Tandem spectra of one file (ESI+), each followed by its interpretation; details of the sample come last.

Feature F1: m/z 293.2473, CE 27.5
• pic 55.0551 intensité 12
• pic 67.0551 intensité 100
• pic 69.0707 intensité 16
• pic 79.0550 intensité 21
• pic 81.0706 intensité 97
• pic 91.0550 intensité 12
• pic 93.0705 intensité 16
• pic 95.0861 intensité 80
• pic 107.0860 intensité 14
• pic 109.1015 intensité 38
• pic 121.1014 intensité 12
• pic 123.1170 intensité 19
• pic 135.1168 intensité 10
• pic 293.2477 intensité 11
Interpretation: A weak lead: FA 18:3 methyl ester, C19H32O2, [M+H]+. Estimated probability 0.59.
Peaks:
  55.0551 C4H7+
  67.0551 C5H7+
  69.0707 C5H9+
  79.0550 C6H7+
  81.0706 C6H9+
  91.0550 C7H7+
  93.0705 C7H9+
  95.0861 C7H11+
  107.0860 C8H11+
  109.1015 C8H13+
  121.1014 C9H13+
  123.1170 C9H15+
  135.1168 C10H15+
  293.2477 C19H33O2+ (precursor)

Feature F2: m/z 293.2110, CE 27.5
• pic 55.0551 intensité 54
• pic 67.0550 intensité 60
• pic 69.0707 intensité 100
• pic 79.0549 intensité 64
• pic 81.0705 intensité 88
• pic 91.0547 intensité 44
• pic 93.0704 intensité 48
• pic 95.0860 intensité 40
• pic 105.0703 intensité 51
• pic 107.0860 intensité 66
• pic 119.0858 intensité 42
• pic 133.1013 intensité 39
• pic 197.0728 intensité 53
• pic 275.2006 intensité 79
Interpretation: Ion C18H29O3+, likely [M+H]+ of C18H28O3; structure open. Likely class: Fatty Acyls. Estimated probability 0.80.
Peaks:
  55.0551 C4H7+
  67.0550 C5H7+
  69.0707 C5H9+
  79.0549 C6H7+
  81.0705 C6H9+
  91.0547 C7H7+
  93.0704 C7H9+
  95.0860 C7H11+
  105.0703 C8H9+
  107.0860 C8H11+
  119.0858 C9H11+
  133.1013 C10H13+
  275.2006 C18H27O2+

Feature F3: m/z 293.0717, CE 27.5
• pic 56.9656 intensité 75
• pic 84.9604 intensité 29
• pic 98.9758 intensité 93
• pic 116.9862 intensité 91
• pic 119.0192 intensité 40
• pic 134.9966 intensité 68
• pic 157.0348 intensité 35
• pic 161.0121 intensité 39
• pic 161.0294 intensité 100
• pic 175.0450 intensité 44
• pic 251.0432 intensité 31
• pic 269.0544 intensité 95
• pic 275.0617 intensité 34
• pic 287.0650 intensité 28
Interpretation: Neutral losses: H2O to 275.0617, C5H8O4 to 161.0294.

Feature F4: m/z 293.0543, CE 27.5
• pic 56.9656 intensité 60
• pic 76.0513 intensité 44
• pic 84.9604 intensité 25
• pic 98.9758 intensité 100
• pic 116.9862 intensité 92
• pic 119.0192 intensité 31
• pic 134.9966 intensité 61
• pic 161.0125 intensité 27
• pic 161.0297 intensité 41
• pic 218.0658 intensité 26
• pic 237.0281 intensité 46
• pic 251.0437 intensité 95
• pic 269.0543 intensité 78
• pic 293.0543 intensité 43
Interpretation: Likely calcium adduct ion: CaC9H17O8+. Estimated probability 0.84.

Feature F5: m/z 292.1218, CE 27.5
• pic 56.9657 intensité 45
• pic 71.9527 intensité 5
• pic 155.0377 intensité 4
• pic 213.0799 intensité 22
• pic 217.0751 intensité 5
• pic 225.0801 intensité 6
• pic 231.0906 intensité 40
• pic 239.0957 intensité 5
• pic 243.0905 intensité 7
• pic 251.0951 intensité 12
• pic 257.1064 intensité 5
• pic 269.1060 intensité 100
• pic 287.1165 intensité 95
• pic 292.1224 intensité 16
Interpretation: Reads as metal adduct ion. Estimated probability 0.78.

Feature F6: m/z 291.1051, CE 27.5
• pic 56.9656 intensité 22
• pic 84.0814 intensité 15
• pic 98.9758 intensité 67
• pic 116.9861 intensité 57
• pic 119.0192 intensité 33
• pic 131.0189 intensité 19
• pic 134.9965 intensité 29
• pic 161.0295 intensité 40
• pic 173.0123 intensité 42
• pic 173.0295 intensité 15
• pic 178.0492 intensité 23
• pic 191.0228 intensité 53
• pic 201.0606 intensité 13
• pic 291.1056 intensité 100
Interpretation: No annotation.

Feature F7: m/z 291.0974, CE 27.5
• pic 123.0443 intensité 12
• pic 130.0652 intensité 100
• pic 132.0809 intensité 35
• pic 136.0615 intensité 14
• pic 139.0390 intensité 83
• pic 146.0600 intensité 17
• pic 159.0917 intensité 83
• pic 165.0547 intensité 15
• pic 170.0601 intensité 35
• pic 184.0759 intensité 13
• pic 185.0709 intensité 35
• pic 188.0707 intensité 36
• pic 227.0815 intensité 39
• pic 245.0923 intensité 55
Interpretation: Tentatively Malonyltryptophan, O=C(O)CC(=O)NC(Cc1c[nH]c2ccccc12)C(=O)O (C14H14N2O5, [M+H]+). Likely class: Carboxylic acids and derivatives. Estimated probability 0.66.
Chance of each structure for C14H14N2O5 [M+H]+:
  66% Malonyltryptophan, O=C(O)CC(=O)NC(Cc1c[nH]c2ccccc12)C(=O)O
  34% other
Peaks:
  123.0443 C7H7O2+
  130.0652 C9H8N+
  132.0809 C9H10N+
  136.0615 C4H10NO4+
  139.0390 C7H7O3+
  146.0600 C9H8NO+
  159.0917 C10H11N2+
  165.0547 C9H9O3+
  170.0601 C11H8NO+
  184.0759 C12H10NO+
  185.0709 C11H9N2O+
  188.0707 C11H10NO2+
  227.0815 C13H11N2O2+
  245.0923 C13H13N2O3+

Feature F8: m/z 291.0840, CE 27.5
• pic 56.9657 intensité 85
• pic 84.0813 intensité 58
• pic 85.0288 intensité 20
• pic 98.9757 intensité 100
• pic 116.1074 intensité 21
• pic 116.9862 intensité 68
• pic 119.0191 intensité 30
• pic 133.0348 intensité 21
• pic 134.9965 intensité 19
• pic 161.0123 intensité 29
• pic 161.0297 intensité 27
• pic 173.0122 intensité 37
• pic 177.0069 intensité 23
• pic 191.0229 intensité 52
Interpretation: Small ions: 116.1074 C6H14NO+, 85.0288 C4H5O2+, 84.0813 C5H10N+.

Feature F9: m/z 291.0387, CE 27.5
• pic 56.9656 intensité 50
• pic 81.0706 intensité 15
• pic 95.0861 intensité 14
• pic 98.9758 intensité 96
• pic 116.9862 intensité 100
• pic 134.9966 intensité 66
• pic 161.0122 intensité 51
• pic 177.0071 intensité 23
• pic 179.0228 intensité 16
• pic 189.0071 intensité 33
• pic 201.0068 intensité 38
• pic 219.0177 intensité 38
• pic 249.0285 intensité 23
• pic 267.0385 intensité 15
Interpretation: Likely calcium adduct ion: CaC9H15O8+. Estimated probability 0.57.

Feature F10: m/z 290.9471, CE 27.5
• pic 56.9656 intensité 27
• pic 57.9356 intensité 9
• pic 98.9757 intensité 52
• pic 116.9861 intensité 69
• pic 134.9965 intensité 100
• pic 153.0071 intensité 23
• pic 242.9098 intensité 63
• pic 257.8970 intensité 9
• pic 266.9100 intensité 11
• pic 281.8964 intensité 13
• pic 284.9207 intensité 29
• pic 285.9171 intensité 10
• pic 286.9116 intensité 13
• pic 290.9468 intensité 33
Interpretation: Reads as inorganic or metal-containing ion. Estimated probability 0.65.

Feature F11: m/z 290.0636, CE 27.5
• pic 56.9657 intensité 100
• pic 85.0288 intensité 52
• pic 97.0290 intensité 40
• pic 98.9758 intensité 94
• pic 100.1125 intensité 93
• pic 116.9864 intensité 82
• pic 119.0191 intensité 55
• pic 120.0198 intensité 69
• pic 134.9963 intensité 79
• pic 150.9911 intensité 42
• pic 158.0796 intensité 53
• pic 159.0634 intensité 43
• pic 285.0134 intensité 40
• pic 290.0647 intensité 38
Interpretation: Small ions: 85.0288 C4H5O2+.

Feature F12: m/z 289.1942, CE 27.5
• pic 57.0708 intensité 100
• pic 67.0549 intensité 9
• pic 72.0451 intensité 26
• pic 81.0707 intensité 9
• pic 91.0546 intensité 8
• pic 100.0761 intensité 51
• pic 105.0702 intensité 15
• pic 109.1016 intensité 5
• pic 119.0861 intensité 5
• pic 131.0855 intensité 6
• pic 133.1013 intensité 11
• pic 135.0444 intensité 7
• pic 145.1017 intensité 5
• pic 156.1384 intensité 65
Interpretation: Small ions: 156.1384 C9H18NO+, 133.1013 C10H13+, 131.0855 C10H11+, 109.1016 C8H13+, 105.0702 C8H9+, 100.0761 C5H10NO+, 91.0546 C7H7+.

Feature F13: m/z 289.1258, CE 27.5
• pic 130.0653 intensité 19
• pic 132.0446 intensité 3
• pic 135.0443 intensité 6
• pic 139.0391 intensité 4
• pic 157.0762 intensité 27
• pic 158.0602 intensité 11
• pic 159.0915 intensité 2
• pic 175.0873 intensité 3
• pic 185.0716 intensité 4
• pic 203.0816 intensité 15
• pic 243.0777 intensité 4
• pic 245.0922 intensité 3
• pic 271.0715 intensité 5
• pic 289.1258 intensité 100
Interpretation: Small ions: 159.0915 C10H11N2+, 130.0653 C9H8N+.

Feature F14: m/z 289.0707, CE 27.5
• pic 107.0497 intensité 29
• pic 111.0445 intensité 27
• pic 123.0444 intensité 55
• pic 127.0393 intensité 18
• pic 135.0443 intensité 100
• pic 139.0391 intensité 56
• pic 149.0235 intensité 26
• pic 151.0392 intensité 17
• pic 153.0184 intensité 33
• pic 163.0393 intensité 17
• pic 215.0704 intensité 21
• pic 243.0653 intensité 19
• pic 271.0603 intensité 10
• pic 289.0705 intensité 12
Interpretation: Tentatively O=C1c2cc(O)cc(O)c2OCC1c1ccc(O)c(O)c1 or a related isomer (C15H12O6, [M+H]+). Estimated probability 0.50.
Peaks:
  107.0497 C7H7O+
  111.0445 C6H7O2+
  123.0444 C7H7O2+
  127.0393 C6H7O3+
  135.0443 C8H7O2+
  139.0391 C7H7O3+
  149.0235 C8H5O3+
  151.0392 C8H7O3+
  153.0184 C7H5O4+
  163.0393 C9H7O3+
  215.0704 C13H11O3+
  243.0653 C14H11O4+
  271.0603 C15H11O5+
  289.0705 C15H13O6+ (precursor)

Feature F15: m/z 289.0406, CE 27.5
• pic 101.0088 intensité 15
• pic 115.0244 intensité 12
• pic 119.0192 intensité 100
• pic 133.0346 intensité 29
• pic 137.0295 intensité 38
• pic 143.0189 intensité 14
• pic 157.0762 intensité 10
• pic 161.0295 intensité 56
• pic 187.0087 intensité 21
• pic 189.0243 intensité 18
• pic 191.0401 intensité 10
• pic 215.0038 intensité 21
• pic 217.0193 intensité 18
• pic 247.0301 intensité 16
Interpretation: Neutral losses: C2H2O to 247.0301. Small ions: 157.0762 C10H9N2+.

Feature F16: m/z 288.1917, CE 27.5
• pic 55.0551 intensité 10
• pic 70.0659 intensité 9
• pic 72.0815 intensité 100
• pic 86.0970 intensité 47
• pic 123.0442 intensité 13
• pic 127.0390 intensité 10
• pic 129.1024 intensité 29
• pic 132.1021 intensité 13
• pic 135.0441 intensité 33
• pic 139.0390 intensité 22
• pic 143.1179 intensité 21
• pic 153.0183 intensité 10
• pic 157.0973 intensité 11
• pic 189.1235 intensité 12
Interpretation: Ion formula probably C13H26N3O4+. Estimated probability 0.57.
Chance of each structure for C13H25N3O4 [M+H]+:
  20% Val-Gly-Ile, CCC(C)C(NC(=O)CNC(=O)C(N)C(C)C)C(=O)O
  4% Val-Ala-Val, CC(NC(=O)C(N)C(C)C)C(=O)NC(C(=O)O)C(C)C
  4% Val-Ile-Gly, CCC(C)C(NC(=O)C(N)C(C)C)C(=O)NCC(=O)O
  4% Val-Gly-Leu, CC(C)CC(NC(=O)CNC(=O)C(N)C(C)C)C(=O)O
  68% other
Peaks:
  55.0551 C4H7+
  70.0659 C4H8N+
  72.0815 C4H10N+
  86.0970 C5H12N+
  123.0442 C7H7O2+
  127.0390 C6H7O3+
  129.1024 C6H13N2O+
  132.1021 C6H14NO2+
  135.0441 C8H7O2+
  139.0390 C7H7O3+
  143.1179 C7H15N2O+
  153.0183 C7H5O4+
  157.0973 C7H13N2O2+
  189.1235 C8H17N2O3+

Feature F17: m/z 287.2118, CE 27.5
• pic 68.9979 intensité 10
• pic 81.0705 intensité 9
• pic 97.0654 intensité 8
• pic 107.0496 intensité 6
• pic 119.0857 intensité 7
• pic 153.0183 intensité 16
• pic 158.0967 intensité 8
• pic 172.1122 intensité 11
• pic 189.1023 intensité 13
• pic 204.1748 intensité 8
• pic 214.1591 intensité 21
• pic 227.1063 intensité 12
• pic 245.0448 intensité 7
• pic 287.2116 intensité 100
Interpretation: Small ions: 172.1122 C12H14N+, 158.0967 C11H12N+, 119.0857 C9H11+, 107.0496 C7H7O+.

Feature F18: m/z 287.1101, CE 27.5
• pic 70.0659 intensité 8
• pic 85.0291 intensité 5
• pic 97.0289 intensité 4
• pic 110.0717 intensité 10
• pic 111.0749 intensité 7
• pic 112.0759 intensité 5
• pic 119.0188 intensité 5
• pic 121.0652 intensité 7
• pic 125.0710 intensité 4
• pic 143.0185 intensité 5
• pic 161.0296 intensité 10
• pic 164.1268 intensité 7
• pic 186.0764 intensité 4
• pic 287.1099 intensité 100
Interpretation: Small ions: 125.0710 C6H9N2O+, 121.0652 C8H9O+, 112.0759 C6H10NO+, 110.0717 C5H8N3+, 97.0289 C5H5O2+.

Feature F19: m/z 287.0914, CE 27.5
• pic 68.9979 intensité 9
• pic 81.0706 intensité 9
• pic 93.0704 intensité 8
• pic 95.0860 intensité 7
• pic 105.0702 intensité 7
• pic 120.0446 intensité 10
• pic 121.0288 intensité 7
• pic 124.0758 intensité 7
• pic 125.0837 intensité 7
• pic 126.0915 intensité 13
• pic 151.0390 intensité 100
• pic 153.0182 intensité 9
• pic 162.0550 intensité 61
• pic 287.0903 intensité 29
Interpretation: Ion formula probably C16H15O5+. Estimated probability 0.89.
Peaks:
  68.9979 C3HO2+
  81.0706 C6H9+
  93.0704 C7H9+
  105.0702 C8H9+
  121.0288 C7H5O2+
  151.0390 C8H7O3+
  153.0182 C7H5O4+
  287.0903 C16H15O5+ (precursor)

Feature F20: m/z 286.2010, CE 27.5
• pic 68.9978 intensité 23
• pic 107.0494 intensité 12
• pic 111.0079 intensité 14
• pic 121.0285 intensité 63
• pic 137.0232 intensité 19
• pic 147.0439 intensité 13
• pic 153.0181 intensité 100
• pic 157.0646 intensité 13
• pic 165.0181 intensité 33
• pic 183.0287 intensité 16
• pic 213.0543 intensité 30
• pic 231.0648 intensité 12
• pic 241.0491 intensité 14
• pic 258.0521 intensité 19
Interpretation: Unknown.

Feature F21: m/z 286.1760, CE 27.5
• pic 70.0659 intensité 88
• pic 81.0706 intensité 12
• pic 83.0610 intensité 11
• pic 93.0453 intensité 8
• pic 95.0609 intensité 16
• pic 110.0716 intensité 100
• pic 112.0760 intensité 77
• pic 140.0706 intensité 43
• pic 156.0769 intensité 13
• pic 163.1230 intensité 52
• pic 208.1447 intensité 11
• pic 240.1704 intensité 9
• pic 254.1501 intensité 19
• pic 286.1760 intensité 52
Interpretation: Ion C13H24N3O4+, likely [M+H]+ of C13H23N3O4; structure open. Likely class: Carboxylic acids and derivatives. Estimated probability 0.78.
Peaks:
  70.0659 C4H8N+
  81.0706 C6H9+
  83.0610 C4H7N2+
  93.0453 C5H5N2+
  95.0609 C5H7N2+
  110.0716 C5H8N3+
  112.0760 C6H10NO+
  140.0706 C7H10NO2+
  156.0769 C6H10N3O2+
  163.1230 C10H15N2+
  208.1447 C11H18N3O+
  240.1704 C12H22N3O2+
  254.1501 C12H20N3O3+
  286.1760 C13H24N3O4+ (precursor)

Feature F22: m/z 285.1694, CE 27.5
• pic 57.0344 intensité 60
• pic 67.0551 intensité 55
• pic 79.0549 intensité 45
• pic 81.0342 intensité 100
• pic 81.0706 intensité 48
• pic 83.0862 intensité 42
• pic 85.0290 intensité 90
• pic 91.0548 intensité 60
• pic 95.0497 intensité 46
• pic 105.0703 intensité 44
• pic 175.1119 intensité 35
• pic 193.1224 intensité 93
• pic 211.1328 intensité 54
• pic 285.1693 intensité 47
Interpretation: Ion C15H25O5+, likely [M+H]+ of C15H24O5; structure open. Likely class: Fatty Acyls. Estimated probability 0.73.
Chance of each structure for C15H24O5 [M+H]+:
  11% O=C(CCCCCCCc1ccco1)OCC(O)CO (in silico)
  10% CCC=CCC1C(=O)CCC1CC(=O)OCC(O)CO
  79% other
Peaks:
  57.0344 C3H5O+
  67.0551 C5H7+
  79.0549 C6H7+
  81.0342 C5H5O+
  81.0706 C6H9+
  83.0862 C6H11+
  85.0290 C4H5O2+
  91.0548 C7H7+
  95.0497 C6H7O+
  105.0703 C8H9+
  175.1119 C12H15O+
  193.1224 C12H17O2+
  211.1328 C12H19O3+
  285.1693 C15H25O5+ (precursor)

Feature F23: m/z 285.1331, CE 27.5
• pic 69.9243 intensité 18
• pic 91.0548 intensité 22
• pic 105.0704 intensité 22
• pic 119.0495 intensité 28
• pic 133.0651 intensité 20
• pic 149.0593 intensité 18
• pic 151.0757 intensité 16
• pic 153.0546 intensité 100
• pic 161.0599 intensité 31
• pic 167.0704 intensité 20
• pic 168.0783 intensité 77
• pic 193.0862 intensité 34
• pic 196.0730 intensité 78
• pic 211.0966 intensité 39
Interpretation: Ion C14H21O6+, likely [M+H]+ of C14H20O6; structure open. Estimated probability 0.89.
Peaks:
  91.0548 C7H7+
  105.0704 C8H9+
  119.0495 C8H7O+
  133.0651 C9H9O+
  149.0593 C9H9O2+
  151.0757 C9H11O2+
  153.0546 C8H9O3+
  167.0704 C9H11O3+
  168.0783 C9H12O3+•
  193.0862 C11H13O3+
  196.0730 C10H12O4+•
  211.0966 C11H15O4+

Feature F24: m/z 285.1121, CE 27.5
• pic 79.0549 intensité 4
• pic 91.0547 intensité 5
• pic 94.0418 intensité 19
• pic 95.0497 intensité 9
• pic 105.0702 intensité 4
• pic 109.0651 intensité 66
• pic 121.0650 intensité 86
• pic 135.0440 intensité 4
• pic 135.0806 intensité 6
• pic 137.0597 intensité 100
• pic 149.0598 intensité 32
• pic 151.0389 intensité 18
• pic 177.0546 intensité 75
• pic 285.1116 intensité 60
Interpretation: Tentatively COc1ccc(C2COc3cc(OC)ccc3C2=O)cc1 or a related isomer (C17H16O4, [M+H]+). Likely class: Isoflavonoids. Estimated probability 0.50.
Chance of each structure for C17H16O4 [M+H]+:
  18% COc1ccc(C2COc3cc(OC)ccc3C2=O)cc1
  82% other
Peaks:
  79.0549 C6H7+
  91.0547 C7H7+
  94.0418 C6H6O+•
  95.0497 C6H7O+
  105.0702 C8H9+
  109.0651 C7H9O+
  121.0650 C8H9O+
  135.0440 C8H7O2+
  135.0806 C9H11O+
  137.0597 C8H9O2+
  149.0598 C9H9O2+
  151.0389 C8H7O3+
  177.0546 C10H9O3+
  285.1116 C17H17O4+ (precursor)

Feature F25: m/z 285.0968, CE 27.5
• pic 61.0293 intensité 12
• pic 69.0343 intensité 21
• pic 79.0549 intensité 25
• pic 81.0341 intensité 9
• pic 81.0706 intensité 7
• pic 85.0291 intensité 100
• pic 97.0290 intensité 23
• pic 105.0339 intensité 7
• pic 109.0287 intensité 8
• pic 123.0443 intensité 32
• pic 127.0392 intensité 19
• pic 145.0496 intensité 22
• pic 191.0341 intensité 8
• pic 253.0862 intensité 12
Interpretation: Tentatively Benzoyl-beta-D-glucoside, O=C(OC1OC(CO)C(O)C(O)C1O)c1ccccc1 or a related isomer (C13H16O7, [M+H]+). Likely class: Organooxygen compounds. Estimated probability 0.62.
Chance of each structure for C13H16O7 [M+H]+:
  62% Benzoyl-beta-D-glucoside, O=C(OC1OC(CO)C(O)C(O)C1O)c1ccccc1
  38% other
Peaks:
  61.0293 C2H5O2+
  69.0343 C4H5O+
  79.0549 C6H7+
  81.0341 C5H5O+
  81.0706 C6H9+
  85.0291 C4H5O2+
  97.0290 C5H5O2+
  105.0339 C7H5O+
  109.0287 C6H5O2+
  123.0443 C7H7O2+
  127.0392 C6H7O3+
  145.0496 C6H9O4+
  191.0341 C10H7O4+

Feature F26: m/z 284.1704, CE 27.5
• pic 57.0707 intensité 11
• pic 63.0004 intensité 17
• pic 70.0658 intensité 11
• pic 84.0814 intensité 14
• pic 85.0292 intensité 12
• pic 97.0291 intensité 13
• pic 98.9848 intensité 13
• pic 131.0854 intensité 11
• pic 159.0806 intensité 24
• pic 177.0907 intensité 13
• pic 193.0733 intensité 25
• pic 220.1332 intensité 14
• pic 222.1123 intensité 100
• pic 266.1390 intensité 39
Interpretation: Ion formula probably C11H26NO7+. The call may need more than this one scan. Some main peaks are unassigned, so the spectrum may be mixed.

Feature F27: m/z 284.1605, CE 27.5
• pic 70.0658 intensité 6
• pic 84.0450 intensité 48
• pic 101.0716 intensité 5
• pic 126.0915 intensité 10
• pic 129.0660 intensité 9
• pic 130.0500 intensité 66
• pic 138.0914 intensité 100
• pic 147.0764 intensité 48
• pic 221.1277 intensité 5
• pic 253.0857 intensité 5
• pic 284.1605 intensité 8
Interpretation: Ion formula probably C13H22N3O4+. Estimated probability 0.65.
Peaks:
  70.0658 C4H8N+
  84.0450 C4H6NO+
  101.0716 C4H9N2O+
  126.0915 C7H12NO+
  129.0660 C5H9N2O2+
  130.0500 C5H8NO3+
  138.0914 C8H12NO+
  147.0764 C5H11N2O3+
  221.1277 C12H17N2O2+
  284.1605 C13H22N3O4+ (precursor)

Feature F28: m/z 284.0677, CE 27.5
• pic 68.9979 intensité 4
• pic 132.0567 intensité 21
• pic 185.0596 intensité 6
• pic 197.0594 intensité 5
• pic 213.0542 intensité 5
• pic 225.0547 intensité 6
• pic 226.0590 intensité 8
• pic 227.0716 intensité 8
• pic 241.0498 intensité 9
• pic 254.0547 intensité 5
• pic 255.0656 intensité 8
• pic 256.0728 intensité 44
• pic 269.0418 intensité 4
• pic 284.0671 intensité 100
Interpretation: Ranked ion formulas (unconfirmed): C12H15NO5P+ (61% of fragment height). Neutral losses: CO to 256.0728.

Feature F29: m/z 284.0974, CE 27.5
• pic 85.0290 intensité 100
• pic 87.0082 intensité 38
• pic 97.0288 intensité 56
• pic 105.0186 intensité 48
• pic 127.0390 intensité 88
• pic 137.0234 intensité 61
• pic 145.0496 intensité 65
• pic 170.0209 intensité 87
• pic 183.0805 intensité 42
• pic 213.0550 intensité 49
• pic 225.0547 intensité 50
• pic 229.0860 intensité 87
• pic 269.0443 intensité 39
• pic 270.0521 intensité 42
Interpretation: Ion formula probably C9H18NO9+. Estimated probability 0.83.
Peaks:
  85.0290 C4H5O2+
  87.0082 C3H3O3+
  97.0288 C5H5O2+
  105.0186 C3H5O4+
  127.0390 C6H7O3+
  137.0234 C7H5O3+
  145.0496 C6H9O4+
  170.0209 C7H6O5+•

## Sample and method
Species named by the depositors: Indigofera bungeana
MS platform: Q Exactive
Project: Reference metabolome of Indigofera bungeana, several tissues, redundant spectra removed
